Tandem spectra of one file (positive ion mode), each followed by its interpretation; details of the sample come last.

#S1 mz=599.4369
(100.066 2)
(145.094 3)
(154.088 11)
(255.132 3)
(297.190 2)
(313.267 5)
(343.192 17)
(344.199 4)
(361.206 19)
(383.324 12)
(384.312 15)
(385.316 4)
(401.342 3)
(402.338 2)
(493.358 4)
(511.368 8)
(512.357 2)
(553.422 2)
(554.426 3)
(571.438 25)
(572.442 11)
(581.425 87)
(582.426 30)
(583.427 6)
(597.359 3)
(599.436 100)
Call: Precursor loses H2O to 581.425, CO to 571.438. tR 1484 s.

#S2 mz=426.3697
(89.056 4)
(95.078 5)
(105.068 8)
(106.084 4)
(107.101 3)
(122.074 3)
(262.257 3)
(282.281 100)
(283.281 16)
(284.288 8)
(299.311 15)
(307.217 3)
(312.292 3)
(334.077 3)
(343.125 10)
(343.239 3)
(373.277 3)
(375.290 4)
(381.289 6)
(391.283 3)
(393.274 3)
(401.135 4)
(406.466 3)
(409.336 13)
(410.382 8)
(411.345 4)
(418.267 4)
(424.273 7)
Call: Tentative formulas, best first: C29H48NO+ (32% of fragment height). tR 1462 s.

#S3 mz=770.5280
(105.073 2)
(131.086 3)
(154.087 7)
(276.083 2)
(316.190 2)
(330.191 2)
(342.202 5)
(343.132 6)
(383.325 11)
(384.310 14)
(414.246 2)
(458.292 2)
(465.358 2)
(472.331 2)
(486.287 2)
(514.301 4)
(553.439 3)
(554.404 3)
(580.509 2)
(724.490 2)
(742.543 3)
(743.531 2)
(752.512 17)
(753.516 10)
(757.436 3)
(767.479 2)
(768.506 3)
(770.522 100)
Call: Precursor loses H2O to 752.512. Low-mass fragments fit 154.087 C8H12NO2+. tR 1430 s.

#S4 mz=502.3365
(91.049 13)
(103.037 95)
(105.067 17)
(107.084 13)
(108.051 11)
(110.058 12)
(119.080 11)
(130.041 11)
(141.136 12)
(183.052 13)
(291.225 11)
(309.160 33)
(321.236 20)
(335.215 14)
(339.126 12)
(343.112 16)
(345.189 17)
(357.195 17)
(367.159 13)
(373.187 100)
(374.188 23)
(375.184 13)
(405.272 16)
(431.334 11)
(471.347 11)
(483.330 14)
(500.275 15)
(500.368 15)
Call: Low-mass fragments fit 141.136 C8H17N2+, 103.037 C4H7O3+. tR 1434 s.

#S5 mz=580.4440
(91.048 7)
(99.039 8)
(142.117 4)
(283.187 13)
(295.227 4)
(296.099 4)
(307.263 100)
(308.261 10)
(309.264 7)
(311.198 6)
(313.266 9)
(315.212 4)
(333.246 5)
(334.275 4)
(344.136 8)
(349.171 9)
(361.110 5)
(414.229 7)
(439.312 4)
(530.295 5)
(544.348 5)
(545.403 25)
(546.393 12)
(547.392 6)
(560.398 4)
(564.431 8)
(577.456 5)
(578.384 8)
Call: Tentative composition C30H62NO9+. This scan alone may not settle the call. tR 1440 s.
Candidates for C30H58O9 [M+NH4]+, with the chance of each: CCCCCCC(O)CC=CCCCCCCCC(=O)OCCOCCOCCOCCOCCOCCO (in silico): 0.10; other: 0.90
Peaks: 283.187 C16H27O4+; 295.227 C18H31O3+; 307.263 C20H35O2+; 311.198 C21H27O2+; 545.403 C30H57O8+ loss of H2O + NH3; 546.393 C29H56NO8+ loss of CH6O

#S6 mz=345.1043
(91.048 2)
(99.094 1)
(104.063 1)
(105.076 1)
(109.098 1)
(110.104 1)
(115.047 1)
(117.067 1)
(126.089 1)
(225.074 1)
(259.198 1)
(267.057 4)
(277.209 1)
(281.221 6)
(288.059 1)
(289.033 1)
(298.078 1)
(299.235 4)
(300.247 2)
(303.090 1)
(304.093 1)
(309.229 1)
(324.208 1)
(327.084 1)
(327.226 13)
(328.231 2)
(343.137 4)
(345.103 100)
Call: Precursor loses C2H2O to 303.090, C6H6 to 267.057. tR 1463 s.

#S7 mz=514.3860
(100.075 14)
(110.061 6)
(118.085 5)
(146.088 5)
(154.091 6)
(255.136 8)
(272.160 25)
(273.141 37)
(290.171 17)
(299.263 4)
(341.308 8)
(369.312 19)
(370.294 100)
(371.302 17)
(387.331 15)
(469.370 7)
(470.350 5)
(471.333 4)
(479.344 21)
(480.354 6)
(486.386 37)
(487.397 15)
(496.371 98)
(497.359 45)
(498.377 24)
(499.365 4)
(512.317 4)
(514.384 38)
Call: Precursor loses NH3 to 497.359, H2O to 496.371, CO to 486.386, H2O + NH3 to 479.344. Tentative formulas, best first: C27H52N3O6+ (88% of fragment height); C32H52NO4+ (81% of fragment height). Assuming C27H52N3O6+: assigned ions: 497.359 C27H49N2O6+, 496.371 C27H50N3O5+, 486.386 C26H52N3O5+, 479.344 C27H47N2O5+, 470.350 C26H48NO6+, 371.302 C24H39N2O+, 370.294 C21H40NO4+, 290.171 C12H24N3O5+, 273.141 C12H21N2O5+, 255.136 C17H19O2+, 118.085 C5H12NO2+, 110.061 C6H8NO+, 100.075 C5H10NO+. tR 1439 s.

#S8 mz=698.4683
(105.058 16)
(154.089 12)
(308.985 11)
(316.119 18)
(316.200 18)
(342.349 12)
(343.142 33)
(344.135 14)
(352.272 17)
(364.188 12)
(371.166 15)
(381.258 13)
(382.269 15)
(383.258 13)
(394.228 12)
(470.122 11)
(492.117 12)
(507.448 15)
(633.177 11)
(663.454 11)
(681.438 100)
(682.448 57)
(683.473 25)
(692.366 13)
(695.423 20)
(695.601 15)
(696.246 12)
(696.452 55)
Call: Precursor loses NH3 to 681.438. Tentative formulas, best first: C38H69NO8P+ (82% of fragment height); C41H64NO8+ (78% of fragment height); C38H68NO8S+ (78% of fragment height). tR 1468 s.

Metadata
Source: Bacteria (unidentified marine isolate)
Mass spectrometer: micrOTOF-Q II
Sample: extract: ethyl acetate; method: C18 reverse phase, ESI positive, micrOTOF-Q II; medium: A1 liquid medium; insecticidal activity class: C; material: bacterial culture extract
Dataset: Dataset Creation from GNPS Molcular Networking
Tags: Marine, Bacteria
